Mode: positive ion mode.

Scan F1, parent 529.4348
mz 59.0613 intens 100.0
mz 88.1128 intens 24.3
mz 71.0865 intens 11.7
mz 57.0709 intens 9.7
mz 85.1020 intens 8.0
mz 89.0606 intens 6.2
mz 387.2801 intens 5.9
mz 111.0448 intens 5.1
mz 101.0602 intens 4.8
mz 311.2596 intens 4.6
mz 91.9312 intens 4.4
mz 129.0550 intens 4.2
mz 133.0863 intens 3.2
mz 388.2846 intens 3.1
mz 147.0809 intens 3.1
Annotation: Fragments with one fitting formula: 89.0606 C4H9O2+, 88.1128 C5H14N+, 85.1020 C6H13+, 71.0865 C5H11+, 59.0613 C2H7N2+, 57.0709 C4H9+. Tentative formulas, best first: C33H57N2O3+, score 0.09. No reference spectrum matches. Observed at 3.0 min.

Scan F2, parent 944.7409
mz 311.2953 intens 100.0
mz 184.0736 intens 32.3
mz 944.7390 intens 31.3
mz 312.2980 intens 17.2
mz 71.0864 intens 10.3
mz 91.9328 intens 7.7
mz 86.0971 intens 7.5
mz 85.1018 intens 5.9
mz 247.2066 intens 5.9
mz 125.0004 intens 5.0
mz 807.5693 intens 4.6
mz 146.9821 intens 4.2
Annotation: Fragments with one fitting formula: 86.0971 C5H12N+, 85.1018 C6H13+, 71.0864 C5H11+. Formula: undetermined. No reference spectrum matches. Observed at 12.6 min.

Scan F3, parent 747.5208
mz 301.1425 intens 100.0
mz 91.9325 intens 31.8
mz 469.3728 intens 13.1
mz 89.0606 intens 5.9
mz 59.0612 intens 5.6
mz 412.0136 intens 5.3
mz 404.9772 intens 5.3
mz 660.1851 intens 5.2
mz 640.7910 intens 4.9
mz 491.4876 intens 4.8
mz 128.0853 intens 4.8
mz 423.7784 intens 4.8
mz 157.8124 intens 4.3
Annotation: Fragments with one fitting formula: 89.0606 C4H9O2+, 59.0612 C2H7N2+. Formula: undetermined. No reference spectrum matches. Observed at 9.9 min.

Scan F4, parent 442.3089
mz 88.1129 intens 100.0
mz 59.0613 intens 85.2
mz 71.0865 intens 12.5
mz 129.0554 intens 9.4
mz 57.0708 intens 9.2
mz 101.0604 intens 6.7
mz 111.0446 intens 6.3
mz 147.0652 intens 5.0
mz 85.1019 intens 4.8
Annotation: Fragments with one fitting formula: 88.1129 C5H14N+, 71.0865 C5H11+, 59.0613 C2H7N2+, 57.0708 C4H9+. Formula: undetermined. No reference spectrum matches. Observed at 2.9 min.

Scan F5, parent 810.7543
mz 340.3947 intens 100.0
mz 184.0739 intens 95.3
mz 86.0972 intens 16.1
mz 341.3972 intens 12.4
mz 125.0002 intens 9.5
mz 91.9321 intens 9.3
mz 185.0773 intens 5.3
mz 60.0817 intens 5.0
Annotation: Fragments with one fitting formula: 86.0972 C5H12N+, 60.0817 C3H10N+. Formula: undetermined. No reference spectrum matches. Observed at 8.6 min.

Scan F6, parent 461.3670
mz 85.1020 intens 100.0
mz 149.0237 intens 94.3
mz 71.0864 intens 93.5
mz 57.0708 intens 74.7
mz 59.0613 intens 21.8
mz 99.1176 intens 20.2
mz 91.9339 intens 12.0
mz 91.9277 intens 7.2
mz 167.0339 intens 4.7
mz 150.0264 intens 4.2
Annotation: Tentatively CC(C)CCCCCCCCOC(=O)c1ccccc1C(=O)OCCCCCCCC(C)C or a related isomer (C29H48O4, [M+H]+). Likely class: Benzene and substituted derivatives. (p = 0.51). Observed at 17.0 min.
Structure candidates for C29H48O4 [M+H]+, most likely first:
0.08 CC(C)CCCCCCCCOC(=O)c1ccccc1C(=O)OCCCCCCCC(C)C
0.08 1-O-decyl 2-O-undecyl benzene-1,2-dicarboxylate, CCCCCCCCCCCOC(=O)c1ccccc1C(=O)OCCCCCCCCCC
0.05 CC(C)CCCCCCCCCCOC(=O)c1ccccc1C(=O)OCCCCCC(C)C
0.04 1-O-decyl 2-O-(9-methyldecyl) benzene-1,2-dicarboxylate, CCCCCCCCCCOC(=O)c1ccccc1C(=O)OCCCCCCCCC(C)C
0.03 2-O-(8-methylnonyl) 1-O-undecyl benzene-1,2-dicarboxylate, CCCCCCCCCCCOC(=O)c1ccccc1C(=O)OCCCCCCCC(C)C
0.72 something else
Annotated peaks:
m/z 57.0708 C4H9+
m/z 71.0864 C5H11+
m/z 85.1020 C6H13+
m/z 99.1176 C7H15+
m/z 149.0237 C8H5O3+
m/z 167.0339 C8H7O4+

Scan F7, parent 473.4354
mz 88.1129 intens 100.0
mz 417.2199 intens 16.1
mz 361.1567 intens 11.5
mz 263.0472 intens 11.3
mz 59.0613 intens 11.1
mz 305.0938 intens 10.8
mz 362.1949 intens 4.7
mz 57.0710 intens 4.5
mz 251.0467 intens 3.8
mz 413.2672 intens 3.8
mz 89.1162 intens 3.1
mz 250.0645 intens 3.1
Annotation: Fragments with one fitting formula: 88.1129 C5H14N+, 59.0613 C2H7N2+. Formula: undetermined. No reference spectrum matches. Observed at 5.7 min.

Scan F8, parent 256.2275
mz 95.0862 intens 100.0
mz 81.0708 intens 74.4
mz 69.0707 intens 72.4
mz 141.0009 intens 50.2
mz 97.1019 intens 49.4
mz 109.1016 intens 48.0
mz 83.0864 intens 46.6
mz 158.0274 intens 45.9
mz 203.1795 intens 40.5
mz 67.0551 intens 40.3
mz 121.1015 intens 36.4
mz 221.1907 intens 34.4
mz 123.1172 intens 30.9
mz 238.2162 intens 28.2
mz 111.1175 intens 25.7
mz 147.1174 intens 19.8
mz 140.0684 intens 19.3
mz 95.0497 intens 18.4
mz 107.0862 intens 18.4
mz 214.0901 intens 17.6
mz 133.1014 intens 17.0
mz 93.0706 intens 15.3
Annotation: Ion C15H30NO2+, likely [M+NH4]+ of C15H26O2; structure open. (p = 0.86). Observed at 6.5 min.
Annotated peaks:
m/z 67.0551 C5H7+
m/z 69.0707 C5H9+
m/z 81.0708 C6H9+
m/z 83.0864 C6H11+
m/z 93.0706 C7H9+
m/z 95.0497 C6H7O+
m/z 95.0862 C7H11+
m/z 97.1019 C7H13+
m/z 107.0862 C8H11+
m/z 109.1016 C8H13+
m/z 111.1175 C8H15+
m/z 121.1015 C9H13+
m/z 123.1172 C9H15+
m/z 133.1014 C10H13+
m/z 203.1795 C15H23+ (2 H2O + NH3 lost)
m/z 221.1907 C15H25O+ (H2O + NH3 lost)

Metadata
MS platform: Q-Exactive
Preparation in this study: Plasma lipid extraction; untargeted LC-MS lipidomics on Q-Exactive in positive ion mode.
Sample: run type: pooled QC
Project: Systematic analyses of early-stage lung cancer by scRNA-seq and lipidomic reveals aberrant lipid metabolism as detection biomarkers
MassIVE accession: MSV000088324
